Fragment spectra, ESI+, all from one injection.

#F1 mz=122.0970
105.071 100 C8H9+ (loss of NH3)
122.096 48 precursor
107.015 9
104.009 8
99.026 7
110.023 6
113.962 5
99.946 5
105.133 5
96.994 5
100.948 5
ID: Composition C8H12N+; not identified further. A better scan would help confirm this. Confidence 0.95. tR 4.0 min.

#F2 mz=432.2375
119.086 100 C9H11+
135.079 24 C9H11O+
133.065 20 C9H9O+
120.089 12
281.136 11 C15H21O5+
132.056 11 C9H8O+•
218.083 10
256.888 9
299.083 9
309.150 9
339.190 9
95.087 8
238.114 8
268.951 8
330.844 8
103.040 8
185.990 8
398.271 8
ID: Best ion formula, uncertain: C24H34NO6+. Confidence 0.82. tR 3.9 min.

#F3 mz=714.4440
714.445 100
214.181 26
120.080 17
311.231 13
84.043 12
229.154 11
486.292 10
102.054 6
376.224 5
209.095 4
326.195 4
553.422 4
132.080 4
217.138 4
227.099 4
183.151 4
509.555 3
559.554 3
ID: Low-mass fragments fit 132.080 C9H10N+, 120.080 C8H10N+, 102.054 C4H8NO2+. tR 3.5 min.

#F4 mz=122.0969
105.070 100 C8H9+ (loss of NH3)
106.067 14
103.056 10
98.017 10
80.048 8
111.972 8
79.056 8
81.034 6
116.000 5
ID: Composition C8H12N+; not identified further. Class: Benzene and substituted derivatives. A better scan would help confirm this. Confidence 0.97. tR 4.0 min.

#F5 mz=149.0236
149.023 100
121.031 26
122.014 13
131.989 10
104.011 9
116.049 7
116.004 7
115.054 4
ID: Composition C8H5O3+; not identified further. A better scan would help confirm this. tR 3.5 min.

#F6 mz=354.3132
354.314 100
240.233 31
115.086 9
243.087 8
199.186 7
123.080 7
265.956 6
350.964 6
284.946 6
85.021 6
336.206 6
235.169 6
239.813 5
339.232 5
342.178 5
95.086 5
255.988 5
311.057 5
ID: Low-mass fragments fit 115.086 C5H11N2O+, 95.086 C7H11+. tR 3.4 min.

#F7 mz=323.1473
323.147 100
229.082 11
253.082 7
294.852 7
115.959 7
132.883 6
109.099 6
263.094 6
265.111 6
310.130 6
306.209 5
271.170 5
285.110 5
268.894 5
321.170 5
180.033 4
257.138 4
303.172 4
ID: Best ion formula, uncertain: C15H24NaO6+. Another ion of the same compound would help confirm this. tR 3.7 min.

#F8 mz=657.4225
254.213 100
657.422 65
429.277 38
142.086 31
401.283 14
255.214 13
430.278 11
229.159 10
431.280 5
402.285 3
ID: Best ion formula, uncertain: C36H57N4O7+. tR 3.7 min.

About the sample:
Source given for the study: Homo sapiens
MS platform: maXis
Study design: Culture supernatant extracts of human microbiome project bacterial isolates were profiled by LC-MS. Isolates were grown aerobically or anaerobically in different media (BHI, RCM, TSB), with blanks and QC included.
Extract: SPE, 100% methanol elution
Setting: anaerobic
Medium: tryptic soy broth
Method: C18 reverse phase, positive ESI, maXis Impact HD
Material: culture supernatant
Strain: Clostridium sp. MSTE9
Data set: HMP cultures full set
Tags: bacteria, cultures, gut
Accession: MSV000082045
